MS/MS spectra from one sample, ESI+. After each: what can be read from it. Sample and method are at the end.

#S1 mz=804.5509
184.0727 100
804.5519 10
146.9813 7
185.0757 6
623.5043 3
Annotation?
Ion C46H79NO8P+, likely [M+H]+ of C46H78NO8P; structure open. Estimated probability 0.91. Elutes at 9.6 min.
Assigned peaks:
  804.5519 C46H79NO8P+ precursor
  184.0727 C5H15NO4P+

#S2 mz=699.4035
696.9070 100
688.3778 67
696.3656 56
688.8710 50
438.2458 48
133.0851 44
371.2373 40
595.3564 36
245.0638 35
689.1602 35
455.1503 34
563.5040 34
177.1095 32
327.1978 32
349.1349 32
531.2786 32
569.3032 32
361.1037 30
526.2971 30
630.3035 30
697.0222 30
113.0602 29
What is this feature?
Small ions: 113.0602 C6H9O2+. Formula: undetermined. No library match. Elutes at 2.4 min.

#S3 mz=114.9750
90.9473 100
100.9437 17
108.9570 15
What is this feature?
Likely inorganic or metal-containing ion. Estimated probability 0.80. Elutes at 15.0 min.

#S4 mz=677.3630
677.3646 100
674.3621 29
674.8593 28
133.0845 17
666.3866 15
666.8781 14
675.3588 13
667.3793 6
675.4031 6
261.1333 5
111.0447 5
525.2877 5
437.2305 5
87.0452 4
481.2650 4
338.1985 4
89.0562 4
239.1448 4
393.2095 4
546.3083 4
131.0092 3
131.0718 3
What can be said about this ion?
Small ions: 111.0447 C6H7O2+. Formula: undetermined. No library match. Elutes at 2.4 min.

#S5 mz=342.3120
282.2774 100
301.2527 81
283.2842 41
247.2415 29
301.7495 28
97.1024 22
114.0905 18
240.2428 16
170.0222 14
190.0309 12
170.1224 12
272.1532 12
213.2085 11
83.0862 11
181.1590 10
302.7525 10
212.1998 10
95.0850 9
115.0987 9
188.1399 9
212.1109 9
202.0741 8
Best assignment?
Small ions: 95.0850 C7H11+, 83.0862 C6H11+. Formula: undetermined. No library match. Elutes at 6.8 min.

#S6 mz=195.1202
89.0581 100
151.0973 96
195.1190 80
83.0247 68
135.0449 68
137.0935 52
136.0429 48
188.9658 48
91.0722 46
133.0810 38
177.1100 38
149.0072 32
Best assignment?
Ion formula probably C11H16NO2+. The selected precursor is its M+1 isotope peak. Elutes at 5.7 min.

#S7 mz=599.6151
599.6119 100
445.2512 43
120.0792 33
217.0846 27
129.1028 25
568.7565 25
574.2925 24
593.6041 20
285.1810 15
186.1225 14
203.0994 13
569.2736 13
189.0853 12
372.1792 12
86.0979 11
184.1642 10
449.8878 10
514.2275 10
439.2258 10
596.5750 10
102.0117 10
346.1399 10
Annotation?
Small ions: 129.1028 C6H13N2O+. Formula: undetermined. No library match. Elutes at 2.0 min.

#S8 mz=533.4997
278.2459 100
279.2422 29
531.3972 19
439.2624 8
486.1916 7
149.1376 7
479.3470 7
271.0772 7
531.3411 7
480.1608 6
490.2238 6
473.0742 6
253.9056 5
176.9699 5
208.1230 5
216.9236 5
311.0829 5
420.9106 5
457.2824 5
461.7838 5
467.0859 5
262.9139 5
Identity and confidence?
Candidate ion formulas, none certain: C34H65N2O2+ (score 0.09, explains 29%). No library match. Elutes at 6.5 min.

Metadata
Source: Mus musculus
MS platform: maXis
Project: CalTech murine model autism study
